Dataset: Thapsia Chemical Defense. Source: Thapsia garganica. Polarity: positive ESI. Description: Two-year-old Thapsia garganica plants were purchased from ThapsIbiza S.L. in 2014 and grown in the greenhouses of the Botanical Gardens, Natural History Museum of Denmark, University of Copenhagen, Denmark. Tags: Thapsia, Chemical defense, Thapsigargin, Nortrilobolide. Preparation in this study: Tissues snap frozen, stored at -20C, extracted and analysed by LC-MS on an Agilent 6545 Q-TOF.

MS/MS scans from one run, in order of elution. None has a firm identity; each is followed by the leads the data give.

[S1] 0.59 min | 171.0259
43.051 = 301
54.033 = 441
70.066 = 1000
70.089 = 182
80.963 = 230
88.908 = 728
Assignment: No formula scored well. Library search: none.

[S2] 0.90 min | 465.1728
159.119 = 28
163.110 = 43 (C11H15O+)
179.107 = 111 (C11H15O2+)
199.015 = 44
203.052 = 369 (C6H12NaO6+)
220.102 = 25
221.083 = 64
241.118 = 112 (C14H18NaO2+)
246.052 = 20
285.109 = 173 (C15H18NaO4+)
299.214 = 22
331.123 = 83
353.129 = 91
365.085 = 93 (C15H18NaO9+)
365.123 = 22 (C18H21O8+)
373.266 = 84
378.883 = 20
383.098 = 61
411.890 = 45
424.025 = 30
462.709 = 45
465.172 = 1000 (C21H30NaO10+ (precursor))
Assignment: Ion formula probably C21H30NaO10+. Estimated probability 0.81.

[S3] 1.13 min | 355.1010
55.053 = 143 (C4H7+)
83.048 = 167 (C5H7O+)
89.038 = 283 (C7H5+)
107.048 = 66 (C7H7O+)
117.033 = 481 (C8H5O+)
135.044 = 1000 (C8H7O2+ (*C=Cc1ccc(O)c(O)c1))
135.102 = 65
145.027 = 562 (C9H5O2+)
163.038 = 387 (C9H7O3+ caffeoyl acylium)
215.860 = 56
274.871 = 83
Assignment: Likely Chlorogenic Acid, O=C(C=Cc1ccc(O)c(O)c1)OC1CC(O)(C(=O)O)CC(O)C1O (C16H18O9, [M+H]+). Estimated probability 0.84.
Possible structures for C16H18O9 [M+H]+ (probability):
  84% Chlorogenic Acid, O=C(C=Cc1ccc(O)c(O)c1)OC1CC(O)(C(=O)O)CC(O)C1O
  4% Cryptochlorogenic acid, O=C(C=Cc1ccc(O)c(O)c1)OC1C(O)CC(O)(C(=O)O)CC1O
  12% other
